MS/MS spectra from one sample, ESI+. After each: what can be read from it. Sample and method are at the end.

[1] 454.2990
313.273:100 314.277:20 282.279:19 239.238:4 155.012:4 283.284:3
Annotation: Probably LPE 16:0, C21H44NO7P, as [M+H]+. Retention 7.0 min.
Annotated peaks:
m/z 282.279 C18H36NO+
m/z 313.273 C19H37O3+

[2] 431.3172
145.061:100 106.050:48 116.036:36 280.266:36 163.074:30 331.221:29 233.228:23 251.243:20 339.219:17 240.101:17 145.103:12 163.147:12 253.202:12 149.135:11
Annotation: Ion formula probably C27H43O4+. A better scan would help confirm this. Much of the strong signal is not assigned to this ion. Retention 7.2 min.

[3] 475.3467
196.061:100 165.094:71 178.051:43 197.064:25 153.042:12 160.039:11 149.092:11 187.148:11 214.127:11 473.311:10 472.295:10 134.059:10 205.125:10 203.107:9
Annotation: Ion formula probably C29H47O5+. A better scan would help confirm this. Much of the strong signal is not assigned to this ion. Retention 7.3 min.

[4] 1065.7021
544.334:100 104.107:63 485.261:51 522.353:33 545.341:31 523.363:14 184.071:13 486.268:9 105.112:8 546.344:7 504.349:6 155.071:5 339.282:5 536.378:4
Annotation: Composition C52H104N2NaO14P2+; not identified further. Much of the strong signal is not assigned to this ion. Retention 7.5 min.

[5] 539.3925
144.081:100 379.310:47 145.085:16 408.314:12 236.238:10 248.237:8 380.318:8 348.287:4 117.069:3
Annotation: C33H51N2O4+; most likely C33H50N2O4 as [M+H]+. No structure assigned. Retention 7.6 min.
Annotated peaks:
m/z 144.081 C10H10N+
m/z 236.238 C16H30N+
m/z 248.237 C17H30N+
m/z 348.287 C22H38NO2+
m/z 379.310 C26H39N2+
m/z 380.318 C23H42NO3+

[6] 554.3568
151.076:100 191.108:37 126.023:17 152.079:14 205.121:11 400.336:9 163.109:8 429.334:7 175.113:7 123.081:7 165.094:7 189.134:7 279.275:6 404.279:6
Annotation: Ion formula probably C30H52NO6S+. A better scan would help confirm this. Retention 7.7 min.
Annotated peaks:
m/z 123.081 C8H11O+
m/z 126.023 C2H8NO3S+
m/z 151.076 C9H11O2+
m/z 165.094 C7H17O2S+
m/z 205.121 C13H17O2+
m/z 429.334 C28H45O3+

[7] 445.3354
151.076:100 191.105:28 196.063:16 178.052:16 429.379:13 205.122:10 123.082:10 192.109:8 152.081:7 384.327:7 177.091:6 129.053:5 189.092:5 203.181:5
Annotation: Ion formula probably C28H45O4+. A better scan would help confirm this. Retention 7.7 min.
Annotated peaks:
m/z 123.082 C8H11O+
m/z 129.053 C6H9O3+
m/z 151.076 C9H11O2+
m/z 177.091 C11H13O2+
m/z 189.092 C12H13O2+
m/z 191.105 C12H15O2+
m/z 203.181 C15H23+
m/z 205.122 C13H17O2+

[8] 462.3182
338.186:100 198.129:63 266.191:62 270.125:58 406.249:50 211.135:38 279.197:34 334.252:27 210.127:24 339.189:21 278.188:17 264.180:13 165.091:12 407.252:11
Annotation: [M+H]+ of C29H39N3O2; probably echinulin, C=CC(C)(C)c1[nH]c2c(CC=C(C)C)cc(CC=C(C)C)cc2c1CC1N=C(O)C(C)N=C1O or a near isomer. Class: Carboxylic acids and derivatives. Retention 8.0 min.
Annotated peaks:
m/z 165.091 C10H13O2+
m/z 198.129 C14H16N+
m/z 210.127 C15H16N+
m/z 266.191 C19H24N+
m/z 270.125 C15H16N3O2+
m/z 338.186 C20H24N3O2+
m/z 406.249 C25H32N3O2+ (C4H8 lost)
Chance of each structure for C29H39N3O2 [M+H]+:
echinulin, C=CC(C)(C)c1[nH]c2c(CC=C(C)C)cc(CC=C(C)C)cc2c1CC1N=C(O)C(C)N=C1O 42%
C=CC(C)(C)c1[nH]c2cc(CC=C(C)C)c(CC=C(C)C)cc2c1CC1NC(=O)C(C)NC1=O 4%
other 54%

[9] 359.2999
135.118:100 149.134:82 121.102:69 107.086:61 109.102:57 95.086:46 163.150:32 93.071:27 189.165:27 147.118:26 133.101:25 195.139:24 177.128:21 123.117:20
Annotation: Tentatively Lithocholic acid, CC(CCC(=O)O)C1CCC2C3CCC4CC(O)CCC4(C)C3CCC12C (C24H40O3, [M+H-H2O]+). Class: Steroids and steroid derivatives. Retention 8.1 min.
Annotated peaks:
m/z 93.071 C7H9+
m/z 95.086 C7H11+
m/z 107.086 C8H11+
m/z 109.102 C8H13+
m/z 121.102 C9H13+
m/z 123.117 C9H15+
m/z 133.101 C10H13+
m/z 135.118 C10H15+
m/z 147.118 C11H15+
m/z 149.134 C11H17+
m/z 163.150 C12H19+
m/z 177.128 C12H17O+
m/z 189.165 C14H21+
m/z 195.139 C12H19O2+
Chance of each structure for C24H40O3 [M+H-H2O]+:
Lithocholic acid, CC(CCC(=O)O)C1CCC2C3CCC4CC(O)CCC4(C)C3CCC12C 60%
CC(CCC(=O)O)C1CCC2C3CCC4CCCC(O)C4(C)C3CCC12C 4%
7alpha-Hydroxy-5beta-cholan-24-oic Acid, CC(CCC(=O)O)C1CCC2C3C(O)CC4CCCCC4(C)C3CCC12C 3%
other 33%

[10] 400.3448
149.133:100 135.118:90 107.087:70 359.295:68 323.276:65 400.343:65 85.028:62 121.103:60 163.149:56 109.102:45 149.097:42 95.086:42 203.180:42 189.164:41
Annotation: Ion formula probably C23H46NO4+. A better scan would help confirm this. Retention 8.2 min.
Annotated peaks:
m/z 85.028 C4H5O2+
m/z 95.086 C7H11+
m/z 107.087 C8H11+
m/z 109.102 C8H13+
m/z 121.103 C9H13+
m/z 135.118 C10H15+
m/z 149.097 C10H13O+
m/z 149.133 C11H17+
m/z 163.149 C12H19+
m/z 189.164 C14H21+
m/z 203.180 C15H23+
m/z 400.343 C23H46NO4+ (precursor)

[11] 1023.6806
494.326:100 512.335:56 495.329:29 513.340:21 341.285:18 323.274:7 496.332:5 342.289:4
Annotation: Ion formula probably C62H91N2O10+. Class: Steroids and steroid derivatives. Retention 8.2 min.
Annotated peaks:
m/z 323.274 C24H35+
m/z 341.285 C24H37O+
m/z 494.326 C31H44NO4+
Chance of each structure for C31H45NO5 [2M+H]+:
CC(CCC(=O)Nc1ccc(O)c(C(=O)O)c1)C1CCC2C3CCC4CC(O)CCC4(C)C3CCC12C (in silico) 19%
other 81%

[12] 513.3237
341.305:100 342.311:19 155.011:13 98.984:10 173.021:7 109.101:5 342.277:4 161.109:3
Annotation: Probably LPG 18:0, C24H49O9P, as [M+H]+. Retention 8.7 min.
Annotated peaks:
m/z 98.984 H4O4P+
m/z 109.101 C8H13+
m/z 173.021 C3H10O6P+
m/z 341.305 C21H41O3+

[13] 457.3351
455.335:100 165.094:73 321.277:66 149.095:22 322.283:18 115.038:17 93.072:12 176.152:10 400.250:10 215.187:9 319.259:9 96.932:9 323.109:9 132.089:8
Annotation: Ion formula probably C29H45O4+. A better scan would help confirm this. Retention 8.8 min.

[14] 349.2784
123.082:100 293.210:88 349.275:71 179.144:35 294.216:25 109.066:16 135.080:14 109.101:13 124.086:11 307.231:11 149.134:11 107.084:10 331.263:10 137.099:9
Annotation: C22H37O3+; most likely C22H36O3 as [M+H]+. No structure assigned. Retention 8.8 min.
Annotated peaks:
m/z 107.084 C8H11+
m/z 109.066 C7H9O+
m/z 109.101 C8H13+
m/z 123.082 C8H11O+
m/z 135.080 C9H11O+
m/z 149.134 C11H17+
m/z 179.144 C12H19O+
m/z 293.210 C18H29O3+ (C4H8 lost)
m/z 331.263 C22H35O2+ (H2O lost)
m/z 349.275 C22H37O3+ (precursor)
Chance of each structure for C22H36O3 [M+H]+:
CCCC=Cc1oc(CCCCCCCCCCC(=O)O)c(C)c1C 41%
other 59%

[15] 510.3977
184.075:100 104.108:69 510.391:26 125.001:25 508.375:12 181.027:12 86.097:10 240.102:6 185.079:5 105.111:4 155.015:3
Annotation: Composition C26H57NO6P+; not identified further. Retention 9.0 min.

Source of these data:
Organism or sample type: Homo sapiens and Solanum lycopersicum mixture
Acquired on: maXis
Extract: 70/30 methanol/water, SPE Oasis HLB
Serum percent: 25
Material: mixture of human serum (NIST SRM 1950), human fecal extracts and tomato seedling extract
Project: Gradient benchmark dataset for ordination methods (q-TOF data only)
